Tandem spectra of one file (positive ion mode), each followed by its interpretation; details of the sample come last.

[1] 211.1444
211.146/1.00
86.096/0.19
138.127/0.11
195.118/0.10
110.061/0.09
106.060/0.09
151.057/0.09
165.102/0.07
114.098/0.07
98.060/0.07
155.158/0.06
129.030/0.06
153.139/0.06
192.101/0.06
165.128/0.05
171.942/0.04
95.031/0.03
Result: Losses from the precursor: C2H6O to 165.102. Formula: undetermined. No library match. Retention 9.0 min.

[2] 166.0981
124.087/1.00 <C6H10N3+ loss of C2H2O>
166.098/0.84 <C8H12N3O+ (precursor)>
125.074/0.29
97.076/0.23 <C5H9N2+ loss of C3H3NO>
148.084/0.12
84.056/0.10 <C3H6N3+ loss of C5H6O>
121.068/0.10
149.080/0.09
83.061/0.09 <C4H7N2+ loss of C4H5NO>
84.083/0.09
126.066/0.09 <C5H8N3O+ loss of C3H4>
135.091/0.08
139.125/0.08
84.042/0.08
91.992/0.07
163.849/0.07
108.003/0.06
111.090/0.06 <C6H11N2+ loss of C2HNO>
Result: C8H12N3O+; most likely C8H11N3O as [M+H]+. No structure assigned. This scan alone may not settle the call. Estimated probability 0.84. Retention 9.9 min.
Chance of each structure for C8H11N3O [M+H]+: N-(2,5-dimethylpyrimidin-4-yl)acetamide, CC(=O)Nc1nc(C)ncc1C (in silico) 0.08; CC(=O)Nc1cnc(C)nc1C (in silico) 0.04; CC(=O)Nc1nc(C)cnc1C (in silico) 0.03; not listed 0.85

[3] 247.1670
124.088/1.00 <C6H10N3+ loss of C6H9N3>
165.118/0.13
148.078/0.13
125.088/0.12
189.113/0.10 <C10H13N4+ loss of C2H6N2>
149.088/0.06
191.969/0.06
136.078/0.05
158.972/0.05
189.137/0.05
124.133/0.05
247.169/0.04
80.950/0.04
201.143/0.03
Result: Composition C12H19N6+; not identified further. This scan alone may not settle the call. Estimated probability 0.96. Retention 9.9 min.

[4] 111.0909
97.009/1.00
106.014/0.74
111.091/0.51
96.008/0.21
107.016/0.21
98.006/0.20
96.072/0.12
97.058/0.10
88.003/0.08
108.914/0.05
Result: Tentative composition C6H11N2+. Much of the strong signal is not assigned to this ion. Retention 9.3 min.

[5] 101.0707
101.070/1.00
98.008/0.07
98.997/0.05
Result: Tentative composition C4H9N2O+. This scan alone may not settle the call. Retention 9.1 min.

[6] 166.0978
166.098/1.00 <C8H12N3O+ (precursor)>
124.087/0.78 <C6H10N3+ loss of C2H2O>
148.082/0.10
125.091/0.09
120.082/0.08
125.077/0.07
83.061/0.03 <C4H7N2+ loss of C4H5NO>
84.044/0.03 <C4H6NO+ loss of C4H6N2>
139.081/0.03
121.078/0.03
109.106/0.03
124.024/0.03
84.029/0.02
106.064/0.02
Result: C8H12N3O+; most likely C8H11N3O as [M+H]+. No structure assigned. This scan alone may not settle the call. Estimated probability 0.83. Retention 9.3 min.
Chance of each structure for C8H11N3O [M+H]+: N-(2,5-dimethylpyrimidin-4-yl)acetamide, CC(=O)Nc1nc(C)ncc1C (in silico) 0.08; CC(=O)Nc1cnc(C)nc1C (in silico) 0.04; CC(=O)Nc1nc(C)cnc1C (in silico) 0.03; not listed 0.85

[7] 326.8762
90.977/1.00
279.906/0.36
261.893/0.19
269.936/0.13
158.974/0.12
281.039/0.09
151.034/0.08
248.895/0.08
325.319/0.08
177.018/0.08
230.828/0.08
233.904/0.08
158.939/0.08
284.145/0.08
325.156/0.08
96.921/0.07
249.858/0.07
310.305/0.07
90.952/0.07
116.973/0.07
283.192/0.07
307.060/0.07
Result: Likely inorganic or metal-containing ion. This scan alone may not settle the call. Estimated probability 0.69. Retention 9.7 min.

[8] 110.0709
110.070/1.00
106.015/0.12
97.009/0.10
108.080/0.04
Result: Composition C5H8N3+; not identified further. This scan alone may not settle the call. Retention 10.0 min.

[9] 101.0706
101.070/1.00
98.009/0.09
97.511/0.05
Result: Tentative composition C4H9N2O+. This scan alone may not settle the call. Retention 9.2 min.

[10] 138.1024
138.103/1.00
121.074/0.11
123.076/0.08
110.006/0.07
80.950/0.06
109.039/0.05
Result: C7H12N3+; most likely C7H11N3 as [M+H]+. No structure assigned. Retention 9.3 min.

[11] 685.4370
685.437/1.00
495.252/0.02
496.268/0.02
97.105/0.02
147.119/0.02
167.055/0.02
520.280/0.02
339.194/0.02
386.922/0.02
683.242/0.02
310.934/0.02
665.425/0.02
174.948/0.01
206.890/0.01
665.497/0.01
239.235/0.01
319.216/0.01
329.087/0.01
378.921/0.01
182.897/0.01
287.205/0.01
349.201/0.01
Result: Tentative composition C42H63NaO4P+. Another ion of the same compound would help confirm this. Retention 9.9 min.

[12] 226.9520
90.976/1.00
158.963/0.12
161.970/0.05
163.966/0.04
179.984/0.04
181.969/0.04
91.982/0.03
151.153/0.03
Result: Likely salt cluster ion: C3HO4F3Na3+. Estimated probability 0.97. Retention 9.9 min.

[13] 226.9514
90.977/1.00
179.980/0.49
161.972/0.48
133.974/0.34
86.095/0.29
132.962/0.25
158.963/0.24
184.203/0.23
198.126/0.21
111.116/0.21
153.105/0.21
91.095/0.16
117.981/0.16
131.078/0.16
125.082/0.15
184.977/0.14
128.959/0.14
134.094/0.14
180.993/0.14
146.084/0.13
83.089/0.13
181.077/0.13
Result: Formula: undetermined. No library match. Retention 9.3 min.

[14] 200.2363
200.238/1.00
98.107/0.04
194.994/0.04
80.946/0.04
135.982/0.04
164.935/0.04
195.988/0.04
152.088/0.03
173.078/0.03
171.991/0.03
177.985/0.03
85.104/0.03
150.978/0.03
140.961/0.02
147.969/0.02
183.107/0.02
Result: Tentative composition C13H30N+. This scan alone may not settle the call. Retention 9.2 min.

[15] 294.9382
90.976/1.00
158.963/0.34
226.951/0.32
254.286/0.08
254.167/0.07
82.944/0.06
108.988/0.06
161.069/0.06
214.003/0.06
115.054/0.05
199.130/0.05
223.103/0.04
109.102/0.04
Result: Likely salt cluster ion: C4O4F6Na3+. Estimated probability 0.97. Retention 10.0 min.

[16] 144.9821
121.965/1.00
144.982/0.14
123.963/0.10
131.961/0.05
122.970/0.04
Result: Likely inorganic or metal-containing ion. Estimated probability 0.80. Retention 8.9 min.

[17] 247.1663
124.086/1.00 <C6H10N3+ loss of C6H9N3>
228.250/0.13
80.946/0.10
149.081/0.09 <C7H9N4+ loss of C5H10N2>
126.153/0.08
125.088/0.08
206.100/0.08
161.109/0.08
82.943/0.07
153.976/0.07
206.139/0.06 <C10H16N5+ loss of C2H3N>
213.097/0.06
135.972/0.04
Result: Composition C12H19N6+; not identified further. This scan alone may not settle the call. Estimated probability 0.97. Retention 9.4 min.

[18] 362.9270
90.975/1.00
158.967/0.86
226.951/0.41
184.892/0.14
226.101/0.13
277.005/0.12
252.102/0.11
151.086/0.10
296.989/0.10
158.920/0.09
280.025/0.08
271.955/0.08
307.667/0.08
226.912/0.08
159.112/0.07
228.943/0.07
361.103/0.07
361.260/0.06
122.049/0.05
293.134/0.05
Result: Likely salt cluster ion: C2H9O10SNa6+. Estimated probability 0.97. Retention 10.0 min.

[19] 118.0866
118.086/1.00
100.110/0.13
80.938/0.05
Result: Tentative composition C5H12NO2+. This scan alone may not settle the call. Retention 9.3 min.

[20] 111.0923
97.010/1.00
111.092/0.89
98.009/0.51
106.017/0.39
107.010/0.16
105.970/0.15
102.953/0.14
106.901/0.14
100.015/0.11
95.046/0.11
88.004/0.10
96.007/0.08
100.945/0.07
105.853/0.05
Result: Composition C6H11N2+; not identified further. This scan alone may not settle the call. Much of the strong signal is not assigned to this ion. Retention 9.6 min.

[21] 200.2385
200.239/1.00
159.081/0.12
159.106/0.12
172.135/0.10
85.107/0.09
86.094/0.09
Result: Tentative composition C13H30N+. This scan alone may not settle the call. Retention 9.7 min.

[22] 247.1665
124.086/1.00 <C6H10N3+ loss of C6H9N3>
80.948/0.19
166.048/0.12
176.101/0.11
99.062/0.10
206.138/0.09 <C10H16N5+ loss of C2H3N>
132.088/0.08
148.088/0.08 <C8H10N3+ loss of C4H9N3>
163.900/0.08
107.969/0.08
203.075/0.08
223.003/0.08
189.107/0.08
123.042/0.07
201.095/0.07
176.994/0.06
162.104/0.06
203.022/0.06
146.040/0.05
150.958/0.05
204.031/0.05
Result: Tentative composition C12H19N6+. This scan alone may not settle the call. Estimated probability 0.90. Retention 8.8 min.

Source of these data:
Acquired on: maXis 4G
Sample metadata: run type: blank
Dataset: AMG Bloom Attack
MassIVE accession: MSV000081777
